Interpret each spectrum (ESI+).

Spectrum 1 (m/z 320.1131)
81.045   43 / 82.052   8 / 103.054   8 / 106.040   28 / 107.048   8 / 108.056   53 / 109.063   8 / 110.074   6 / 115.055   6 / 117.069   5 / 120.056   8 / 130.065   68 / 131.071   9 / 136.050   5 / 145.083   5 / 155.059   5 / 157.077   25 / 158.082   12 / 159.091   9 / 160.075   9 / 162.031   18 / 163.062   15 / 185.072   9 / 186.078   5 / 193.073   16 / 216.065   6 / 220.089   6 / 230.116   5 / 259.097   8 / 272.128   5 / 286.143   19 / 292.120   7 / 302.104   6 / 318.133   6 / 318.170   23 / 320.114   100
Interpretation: Mass differences fit CO to 292.120. Ion C17H14N5O2+, likely [M+H]+ of C17H13N5O2; structure open. (p = 0.81). Retention time: 6.8 min.

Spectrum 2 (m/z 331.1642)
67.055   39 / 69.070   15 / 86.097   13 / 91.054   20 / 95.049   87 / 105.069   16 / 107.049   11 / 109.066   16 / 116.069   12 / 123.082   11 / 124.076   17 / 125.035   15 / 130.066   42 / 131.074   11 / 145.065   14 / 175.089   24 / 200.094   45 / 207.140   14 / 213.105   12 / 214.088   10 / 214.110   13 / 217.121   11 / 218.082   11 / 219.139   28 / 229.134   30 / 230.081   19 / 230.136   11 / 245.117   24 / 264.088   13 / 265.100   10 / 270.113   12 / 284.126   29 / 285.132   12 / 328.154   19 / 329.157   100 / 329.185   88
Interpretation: Tentative composition C18H23N2O4+. The call may need more than this one scan. (p = 0.65). Retention time: 6.8 min.
Candidates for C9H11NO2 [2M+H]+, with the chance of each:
  0.30 Phenylalanine, NC(Cc1ccccc1)C(=O)O
  0.70 something else

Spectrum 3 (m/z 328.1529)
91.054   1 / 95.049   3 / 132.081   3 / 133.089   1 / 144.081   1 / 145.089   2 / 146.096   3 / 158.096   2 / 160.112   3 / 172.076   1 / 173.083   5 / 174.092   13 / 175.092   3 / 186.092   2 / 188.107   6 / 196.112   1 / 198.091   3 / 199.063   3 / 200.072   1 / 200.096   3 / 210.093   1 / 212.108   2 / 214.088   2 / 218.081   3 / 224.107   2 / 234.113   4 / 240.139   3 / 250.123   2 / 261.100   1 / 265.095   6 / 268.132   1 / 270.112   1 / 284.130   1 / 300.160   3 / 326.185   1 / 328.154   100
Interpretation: Mass differences fit CO to 300.160, C2H4O2 to 268.132, C5H8O4 to 196.112. Ion C19H22NO4+, likely [M+H]+ of C19H21NO4; structure open. (p = 0.84). Retention time: 6.8 min.

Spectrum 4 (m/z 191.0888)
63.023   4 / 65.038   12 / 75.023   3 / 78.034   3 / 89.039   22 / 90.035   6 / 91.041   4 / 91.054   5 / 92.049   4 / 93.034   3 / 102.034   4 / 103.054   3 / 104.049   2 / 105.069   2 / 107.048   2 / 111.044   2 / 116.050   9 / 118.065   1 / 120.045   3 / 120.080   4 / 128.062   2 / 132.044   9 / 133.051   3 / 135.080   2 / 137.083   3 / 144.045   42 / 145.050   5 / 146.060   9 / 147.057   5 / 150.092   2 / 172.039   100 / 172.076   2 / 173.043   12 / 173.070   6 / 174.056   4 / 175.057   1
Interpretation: Tentative composition C11H12NO2+. The selected precursor is its M+1 isotope peak. Retention time: 6.8 min.

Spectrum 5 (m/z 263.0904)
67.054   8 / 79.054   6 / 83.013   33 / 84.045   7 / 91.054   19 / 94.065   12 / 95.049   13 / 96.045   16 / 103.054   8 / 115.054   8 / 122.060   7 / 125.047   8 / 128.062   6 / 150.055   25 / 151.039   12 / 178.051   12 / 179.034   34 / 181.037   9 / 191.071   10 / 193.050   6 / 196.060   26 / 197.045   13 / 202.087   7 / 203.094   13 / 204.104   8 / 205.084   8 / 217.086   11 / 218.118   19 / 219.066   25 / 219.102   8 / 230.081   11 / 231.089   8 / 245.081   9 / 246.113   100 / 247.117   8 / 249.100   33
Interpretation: Mass differences fit CH2O2 to 217.086. Tentative composition C14H15O5+. Much of the strong signal is not assigned to this ion. Retention time: 6.9 min.

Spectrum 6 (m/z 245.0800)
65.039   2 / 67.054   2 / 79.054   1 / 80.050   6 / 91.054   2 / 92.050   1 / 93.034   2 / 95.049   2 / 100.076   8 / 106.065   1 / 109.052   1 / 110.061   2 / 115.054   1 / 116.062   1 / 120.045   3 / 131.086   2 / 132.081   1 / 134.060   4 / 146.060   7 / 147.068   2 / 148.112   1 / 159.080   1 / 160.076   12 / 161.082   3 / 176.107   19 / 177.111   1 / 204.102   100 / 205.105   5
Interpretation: Tentative composition C14H13O4+. This ion alone may not settle the call. Much of the strong signal is not assigned to this ion. Retention time: 6.9 min.

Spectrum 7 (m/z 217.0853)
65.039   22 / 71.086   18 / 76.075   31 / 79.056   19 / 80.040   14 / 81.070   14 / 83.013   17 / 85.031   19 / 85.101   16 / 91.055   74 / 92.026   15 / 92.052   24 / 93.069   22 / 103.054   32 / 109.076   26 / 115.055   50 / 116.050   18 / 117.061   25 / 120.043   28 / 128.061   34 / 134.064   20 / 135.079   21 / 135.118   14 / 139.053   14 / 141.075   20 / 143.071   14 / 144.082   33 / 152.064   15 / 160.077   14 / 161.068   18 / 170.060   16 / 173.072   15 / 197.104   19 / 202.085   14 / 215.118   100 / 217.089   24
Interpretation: Tentative composition C13H13O3+. Much of the strong signal is not assigned to this ion. Retention time: 6.9 min.

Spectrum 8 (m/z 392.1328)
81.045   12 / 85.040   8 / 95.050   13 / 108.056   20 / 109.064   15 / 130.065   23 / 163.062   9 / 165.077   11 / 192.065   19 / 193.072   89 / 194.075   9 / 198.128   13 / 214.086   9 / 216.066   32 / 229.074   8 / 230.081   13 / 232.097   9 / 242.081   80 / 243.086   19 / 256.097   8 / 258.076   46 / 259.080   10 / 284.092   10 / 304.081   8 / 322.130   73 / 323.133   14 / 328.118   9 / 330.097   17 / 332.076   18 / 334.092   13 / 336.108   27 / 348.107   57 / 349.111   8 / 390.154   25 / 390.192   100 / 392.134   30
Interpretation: Mass differences fit C6H10O5 to 230.081. By mass alone: 130.065 C9H8N+, 95.050 C6H7O+, 85.040 C3H5N2O+, 81.045 C4H5N2+. No confident formula. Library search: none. Retention time: 6.9 min.

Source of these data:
Sample origin: Penicillium chrysogenum
Instrument: impact II
Preparation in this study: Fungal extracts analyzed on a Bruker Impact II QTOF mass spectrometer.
Study design: A set of extracts from Amazonian fungal strains (endophytes, soil and sediment fungi) analyzed by LC-MS on an Impact II instrument. Runs are different species, with no treatment groups.
Material: fungal extract
Project: Set of Amazonian fungal strains part 3
